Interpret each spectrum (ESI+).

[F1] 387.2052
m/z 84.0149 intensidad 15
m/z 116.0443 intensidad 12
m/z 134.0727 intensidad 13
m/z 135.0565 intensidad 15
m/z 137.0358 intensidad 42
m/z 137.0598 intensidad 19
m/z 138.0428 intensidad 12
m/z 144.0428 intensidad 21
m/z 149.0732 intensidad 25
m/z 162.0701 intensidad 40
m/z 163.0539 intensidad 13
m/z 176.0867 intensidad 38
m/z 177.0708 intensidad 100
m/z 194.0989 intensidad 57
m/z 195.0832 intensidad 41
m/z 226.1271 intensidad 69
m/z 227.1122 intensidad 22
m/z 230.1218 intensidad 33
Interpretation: No confident formula. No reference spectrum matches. RT 1.0 min.

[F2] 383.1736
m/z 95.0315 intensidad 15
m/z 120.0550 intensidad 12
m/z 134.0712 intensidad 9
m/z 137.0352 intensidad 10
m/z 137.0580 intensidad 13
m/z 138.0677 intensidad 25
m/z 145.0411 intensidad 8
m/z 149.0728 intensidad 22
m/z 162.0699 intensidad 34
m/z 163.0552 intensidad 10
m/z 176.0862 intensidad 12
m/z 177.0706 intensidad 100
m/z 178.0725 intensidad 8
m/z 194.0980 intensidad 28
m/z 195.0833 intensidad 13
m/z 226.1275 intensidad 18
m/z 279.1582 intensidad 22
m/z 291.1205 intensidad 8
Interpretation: By mass alone: 134.0712 C7H8N3+, 120.0550 C6H6N3+. No confident formula. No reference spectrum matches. RT 1.1 min.

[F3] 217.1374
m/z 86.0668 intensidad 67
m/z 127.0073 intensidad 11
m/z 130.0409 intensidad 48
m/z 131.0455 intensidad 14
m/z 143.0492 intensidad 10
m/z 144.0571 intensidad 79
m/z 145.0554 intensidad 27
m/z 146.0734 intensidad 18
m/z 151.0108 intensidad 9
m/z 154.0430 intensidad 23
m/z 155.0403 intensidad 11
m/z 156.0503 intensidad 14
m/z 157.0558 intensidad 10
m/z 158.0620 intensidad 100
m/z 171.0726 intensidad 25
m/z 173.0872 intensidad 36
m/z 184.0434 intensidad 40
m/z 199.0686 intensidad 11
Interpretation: No confident formula. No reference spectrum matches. RT 1.1 min.

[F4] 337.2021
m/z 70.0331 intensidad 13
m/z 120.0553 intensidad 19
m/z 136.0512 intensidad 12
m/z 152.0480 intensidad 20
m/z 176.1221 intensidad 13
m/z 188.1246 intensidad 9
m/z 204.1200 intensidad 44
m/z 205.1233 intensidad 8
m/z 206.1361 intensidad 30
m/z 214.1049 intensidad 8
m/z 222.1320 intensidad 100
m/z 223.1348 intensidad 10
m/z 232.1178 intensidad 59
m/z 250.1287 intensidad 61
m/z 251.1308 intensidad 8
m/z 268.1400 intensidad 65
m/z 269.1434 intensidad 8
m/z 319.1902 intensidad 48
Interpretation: Mass differences fit H2O to 319.1902. By mass alone: 120.0553 C6H6N3+. No confident formula. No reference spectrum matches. RT 1.1 min.

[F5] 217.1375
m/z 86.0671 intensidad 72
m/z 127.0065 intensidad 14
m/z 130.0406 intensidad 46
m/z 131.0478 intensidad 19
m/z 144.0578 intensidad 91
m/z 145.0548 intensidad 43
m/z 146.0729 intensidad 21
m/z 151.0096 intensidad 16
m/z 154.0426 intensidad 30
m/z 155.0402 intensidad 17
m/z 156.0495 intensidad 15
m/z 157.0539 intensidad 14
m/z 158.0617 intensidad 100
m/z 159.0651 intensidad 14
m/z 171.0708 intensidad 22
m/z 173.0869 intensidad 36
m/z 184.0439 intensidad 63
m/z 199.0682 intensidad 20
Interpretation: No confident formula. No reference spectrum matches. RT 1.1 min.

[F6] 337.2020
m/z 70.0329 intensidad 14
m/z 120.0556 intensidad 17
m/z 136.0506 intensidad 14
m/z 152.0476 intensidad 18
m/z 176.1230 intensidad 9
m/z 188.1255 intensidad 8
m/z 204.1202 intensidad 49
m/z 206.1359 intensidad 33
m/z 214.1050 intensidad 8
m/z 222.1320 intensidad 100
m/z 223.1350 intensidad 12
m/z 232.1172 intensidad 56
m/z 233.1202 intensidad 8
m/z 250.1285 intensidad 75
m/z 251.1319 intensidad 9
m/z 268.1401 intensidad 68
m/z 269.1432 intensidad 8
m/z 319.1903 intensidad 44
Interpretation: Mass differences fit H2O to 319.1903. By mass alone: 120.0556 C6H6N3+. No confident formula. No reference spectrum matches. RT 1.2 min.

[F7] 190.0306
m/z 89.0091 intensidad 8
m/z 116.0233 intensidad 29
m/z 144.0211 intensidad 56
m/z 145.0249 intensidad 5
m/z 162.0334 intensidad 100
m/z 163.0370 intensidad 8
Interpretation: Probably not a sample metabolite as such: calcium adduct ion, CaC6H13NOCl+. RT 1.2 min.

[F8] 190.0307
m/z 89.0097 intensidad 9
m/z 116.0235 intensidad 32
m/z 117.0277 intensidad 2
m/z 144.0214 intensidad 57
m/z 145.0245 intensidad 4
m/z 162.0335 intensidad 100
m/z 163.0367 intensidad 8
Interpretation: Probably not a sample metabolite as such: calcium adduct ion, CaC6H13NOCl+. RT 1.2 min.

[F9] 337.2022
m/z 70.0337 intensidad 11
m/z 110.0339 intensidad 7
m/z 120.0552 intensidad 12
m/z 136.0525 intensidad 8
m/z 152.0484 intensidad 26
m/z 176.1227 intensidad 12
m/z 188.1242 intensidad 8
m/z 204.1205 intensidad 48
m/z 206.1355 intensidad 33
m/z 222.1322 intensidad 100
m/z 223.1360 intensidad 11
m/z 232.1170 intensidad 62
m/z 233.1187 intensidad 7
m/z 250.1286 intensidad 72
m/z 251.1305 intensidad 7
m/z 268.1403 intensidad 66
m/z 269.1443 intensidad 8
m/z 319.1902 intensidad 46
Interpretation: Mass differences fit H2O to 319.1902. By mass alone: 120.0552 C6H6N3+. No confident formula. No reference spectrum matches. RT 1.2 min.

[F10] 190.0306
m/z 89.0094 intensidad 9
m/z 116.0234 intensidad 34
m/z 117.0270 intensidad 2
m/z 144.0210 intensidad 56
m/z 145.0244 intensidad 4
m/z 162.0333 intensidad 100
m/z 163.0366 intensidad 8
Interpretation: Probably not a sample metabolite as such: calcium adduct ion, CaC6H13NOCl+. RT 1.2 min.

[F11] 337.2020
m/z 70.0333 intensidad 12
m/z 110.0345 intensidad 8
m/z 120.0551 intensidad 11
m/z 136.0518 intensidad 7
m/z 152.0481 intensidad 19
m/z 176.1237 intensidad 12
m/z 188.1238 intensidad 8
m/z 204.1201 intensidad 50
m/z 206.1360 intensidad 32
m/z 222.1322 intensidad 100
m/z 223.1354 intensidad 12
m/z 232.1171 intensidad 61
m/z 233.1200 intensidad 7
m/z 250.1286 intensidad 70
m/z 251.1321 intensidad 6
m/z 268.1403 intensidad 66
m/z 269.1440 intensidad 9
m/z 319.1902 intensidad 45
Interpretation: Mass differences fit H2O to 319.1902. By mass alone: 120.0551 C6H6N3+, 110.0345 C4H4N3O+. No confident formula. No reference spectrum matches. RT 1.2 min.

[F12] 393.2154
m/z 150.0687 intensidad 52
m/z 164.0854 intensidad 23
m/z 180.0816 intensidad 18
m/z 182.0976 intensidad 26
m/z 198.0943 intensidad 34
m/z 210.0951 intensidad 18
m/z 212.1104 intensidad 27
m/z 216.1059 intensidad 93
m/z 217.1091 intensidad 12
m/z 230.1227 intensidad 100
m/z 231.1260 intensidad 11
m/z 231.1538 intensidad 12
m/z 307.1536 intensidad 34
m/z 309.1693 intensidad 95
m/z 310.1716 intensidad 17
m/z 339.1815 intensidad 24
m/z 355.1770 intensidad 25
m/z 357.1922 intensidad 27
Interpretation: Mass differences fit 2 H2O to 357.1922, 3 H2O to 339.1815. No confident formula. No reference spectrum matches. RT 1.2 min.

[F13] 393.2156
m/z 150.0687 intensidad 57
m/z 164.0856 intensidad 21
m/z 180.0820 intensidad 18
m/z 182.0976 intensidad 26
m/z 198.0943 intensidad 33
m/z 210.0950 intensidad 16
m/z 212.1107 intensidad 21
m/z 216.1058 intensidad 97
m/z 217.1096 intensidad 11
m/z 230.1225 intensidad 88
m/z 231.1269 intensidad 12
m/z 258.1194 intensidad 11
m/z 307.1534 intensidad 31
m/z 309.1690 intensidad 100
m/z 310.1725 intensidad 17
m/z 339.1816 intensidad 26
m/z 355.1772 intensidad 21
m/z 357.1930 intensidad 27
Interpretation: Mass differences fit 2 H2O to 357.1930, 3 H2O to 339.1816. No confident formula. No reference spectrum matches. RT 1.3 min.

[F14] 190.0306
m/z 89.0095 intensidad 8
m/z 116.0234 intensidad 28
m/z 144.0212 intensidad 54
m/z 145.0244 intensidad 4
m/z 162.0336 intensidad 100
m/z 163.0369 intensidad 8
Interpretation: Probably not a sample metabolite as such: calcium adduct ion, CaC6H13NOCl+. RT 1.3 min.

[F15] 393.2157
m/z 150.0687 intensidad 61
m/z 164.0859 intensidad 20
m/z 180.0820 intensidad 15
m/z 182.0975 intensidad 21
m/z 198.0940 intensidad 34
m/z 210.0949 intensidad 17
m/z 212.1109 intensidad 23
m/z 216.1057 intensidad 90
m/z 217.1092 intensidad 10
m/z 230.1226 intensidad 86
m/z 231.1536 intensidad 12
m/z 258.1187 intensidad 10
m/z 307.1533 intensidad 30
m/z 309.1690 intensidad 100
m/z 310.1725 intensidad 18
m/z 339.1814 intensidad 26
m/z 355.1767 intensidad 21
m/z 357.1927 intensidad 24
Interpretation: Mass differences fit 2 H2O to 357.1927. No confident formula. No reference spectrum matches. RT 1.3 min.

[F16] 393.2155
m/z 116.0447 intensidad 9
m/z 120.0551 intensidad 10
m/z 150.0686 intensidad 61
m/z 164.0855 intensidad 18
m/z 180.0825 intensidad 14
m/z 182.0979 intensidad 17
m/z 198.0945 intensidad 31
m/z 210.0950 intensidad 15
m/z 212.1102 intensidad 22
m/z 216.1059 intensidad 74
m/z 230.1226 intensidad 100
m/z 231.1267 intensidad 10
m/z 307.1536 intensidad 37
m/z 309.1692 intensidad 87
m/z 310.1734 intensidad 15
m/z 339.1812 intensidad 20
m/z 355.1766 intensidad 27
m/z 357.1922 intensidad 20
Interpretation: Mass differences fit 2 H2O to 357.1922. By mass alone: 120.0551 C6H6N3+. No confident formula. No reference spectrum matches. RT 1.3 min.

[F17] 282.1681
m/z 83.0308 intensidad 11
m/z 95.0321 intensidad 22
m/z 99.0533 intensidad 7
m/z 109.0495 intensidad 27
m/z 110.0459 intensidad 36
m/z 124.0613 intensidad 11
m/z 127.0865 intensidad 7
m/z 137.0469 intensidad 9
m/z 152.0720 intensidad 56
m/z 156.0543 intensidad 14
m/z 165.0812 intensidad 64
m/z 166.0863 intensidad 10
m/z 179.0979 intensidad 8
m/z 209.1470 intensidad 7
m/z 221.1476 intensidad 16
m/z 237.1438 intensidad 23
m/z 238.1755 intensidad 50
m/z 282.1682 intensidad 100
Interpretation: By mass alone: 109.0495 C3H9O4+. No confident formula. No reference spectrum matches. RT 1.4 min.

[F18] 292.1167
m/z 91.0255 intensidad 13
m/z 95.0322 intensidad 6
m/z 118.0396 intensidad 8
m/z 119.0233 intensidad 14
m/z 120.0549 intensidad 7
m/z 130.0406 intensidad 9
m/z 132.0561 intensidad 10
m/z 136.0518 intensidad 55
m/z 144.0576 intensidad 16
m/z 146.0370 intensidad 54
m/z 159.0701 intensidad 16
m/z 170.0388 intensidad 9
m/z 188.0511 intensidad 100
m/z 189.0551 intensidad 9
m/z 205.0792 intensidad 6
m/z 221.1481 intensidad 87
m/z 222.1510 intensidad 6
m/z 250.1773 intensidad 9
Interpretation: By mass alone: 120.0549 C6H6N3+, 118.0396 C6H4N3+. No confident formula. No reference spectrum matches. RT 1.4 min.

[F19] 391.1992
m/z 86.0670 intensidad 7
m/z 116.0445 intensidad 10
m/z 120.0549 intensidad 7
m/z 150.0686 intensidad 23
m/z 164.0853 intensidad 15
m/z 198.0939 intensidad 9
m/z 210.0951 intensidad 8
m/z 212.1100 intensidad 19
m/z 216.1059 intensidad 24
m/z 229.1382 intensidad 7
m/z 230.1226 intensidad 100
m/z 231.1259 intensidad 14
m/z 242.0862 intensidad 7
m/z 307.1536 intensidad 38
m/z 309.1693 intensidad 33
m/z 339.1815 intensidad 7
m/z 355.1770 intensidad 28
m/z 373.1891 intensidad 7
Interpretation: Mass differences fit 2 H2O to 355.1770. By mass alone: 120.0549 C6H6N3+. No confident formula. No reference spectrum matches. RT 1.4 min.

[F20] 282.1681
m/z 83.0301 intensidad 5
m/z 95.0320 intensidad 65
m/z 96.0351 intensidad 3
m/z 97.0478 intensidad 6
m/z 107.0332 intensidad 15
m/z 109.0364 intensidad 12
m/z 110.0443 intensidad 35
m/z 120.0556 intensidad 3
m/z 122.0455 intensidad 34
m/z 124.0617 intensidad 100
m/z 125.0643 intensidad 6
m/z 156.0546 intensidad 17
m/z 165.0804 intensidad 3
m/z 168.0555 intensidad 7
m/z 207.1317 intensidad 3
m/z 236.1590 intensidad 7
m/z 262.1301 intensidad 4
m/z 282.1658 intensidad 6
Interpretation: By mass alone: 107.0332 C3H7O4+. No confident formula. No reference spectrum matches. RT 1.4 min.

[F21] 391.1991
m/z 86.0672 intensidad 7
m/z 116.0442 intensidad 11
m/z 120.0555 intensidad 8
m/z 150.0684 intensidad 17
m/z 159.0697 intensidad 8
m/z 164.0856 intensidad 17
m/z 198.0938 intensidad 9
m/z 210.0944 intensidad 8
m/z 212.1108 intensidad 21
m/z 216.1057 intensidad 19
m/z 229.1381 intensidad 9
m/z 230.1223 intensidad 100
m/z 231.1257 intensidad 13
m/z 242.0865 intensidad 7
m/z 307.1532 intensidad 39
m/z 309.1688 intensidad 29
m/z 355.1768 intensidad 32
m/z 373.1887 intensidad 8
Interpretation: Mass differences fit 2 H2O to 355.1768. By mass alone: 120.0555 C6H6N3+. No confident formula. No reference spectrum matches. RT 1.4 min.

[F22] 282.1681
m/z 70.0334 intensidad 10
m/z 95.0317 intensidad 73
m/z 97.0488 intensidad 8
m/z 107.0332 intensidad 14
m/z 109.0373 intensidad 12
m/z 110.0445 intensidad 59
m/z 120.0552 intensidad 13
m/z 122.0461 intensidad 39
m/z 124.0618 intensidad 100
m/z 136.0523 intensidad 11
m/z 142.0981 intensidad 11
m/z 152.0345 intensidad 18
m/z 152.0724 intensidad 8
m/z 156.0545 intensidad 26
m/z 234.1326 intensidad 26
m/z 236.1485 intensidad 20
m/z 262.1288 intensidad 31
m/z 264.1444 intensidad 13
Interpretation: By mass alone: 120.0552 C6H6N3+, 107.0332 C3H7O4+. No confident formula. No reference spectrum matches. RT 1.5 min.

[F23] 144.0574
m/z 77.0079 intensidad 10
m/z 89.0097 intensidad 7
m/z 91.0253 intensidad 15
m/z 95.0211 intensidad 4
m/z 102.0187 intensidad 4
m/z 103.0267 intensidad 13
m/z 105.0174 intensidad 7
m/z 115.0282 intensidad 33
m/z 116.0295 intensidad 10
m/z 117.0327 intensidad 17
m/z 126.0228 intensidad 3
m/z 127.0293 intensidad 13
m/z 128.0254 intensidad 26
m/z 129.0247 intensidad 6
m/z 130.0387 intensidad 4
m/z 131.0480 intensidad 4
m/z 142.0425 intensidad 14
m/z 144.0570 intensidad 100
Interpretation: No confident formula. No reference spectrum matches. RT 1.5 min.

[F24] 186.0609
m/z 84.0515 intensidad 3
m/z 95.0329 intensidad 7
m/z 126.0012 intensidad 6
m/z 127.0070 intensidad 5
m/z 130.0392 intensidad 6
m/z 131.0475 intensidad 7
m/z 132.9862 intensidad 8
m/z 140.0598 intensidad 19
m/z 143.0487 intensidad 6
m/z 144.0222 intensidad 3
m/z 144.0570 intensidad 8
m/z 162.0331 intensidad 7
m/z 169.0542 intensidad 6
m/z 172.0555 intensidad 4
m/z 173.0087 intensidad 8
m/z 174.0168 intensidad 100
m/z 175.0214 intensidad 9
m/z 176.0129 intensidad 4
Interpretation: No confident formula. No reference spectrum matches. RT 1.7 min.

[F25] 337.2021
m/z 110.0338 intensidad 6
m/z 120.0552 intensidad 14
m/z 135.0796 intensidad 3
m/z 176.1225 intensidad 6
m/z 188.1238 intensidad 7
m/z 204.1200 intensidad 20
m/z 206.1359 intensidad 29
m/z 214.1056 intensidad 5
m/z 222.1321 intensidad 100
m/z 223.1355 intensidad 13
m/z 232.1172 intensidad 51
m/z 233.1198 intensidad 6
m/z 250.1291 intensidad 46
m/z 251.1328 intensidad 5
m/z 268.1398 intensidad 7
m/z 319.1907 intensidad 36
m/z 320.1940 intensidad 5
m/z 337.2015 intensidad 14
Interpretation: Mass differences fit H2O to 319.1907. By mass alone: 120.0552 C6H6N3+. No confident formula. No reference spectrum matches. RT 1.8 min.

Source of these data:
Species named by the depositors: Several mushrooms species
Instrument: impact HD
Material: mushroom fruiting body tissue
Extract: methanol
Setting: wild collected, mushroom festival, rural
Study: Mount Pisgah Mushrooms 2019 Samples
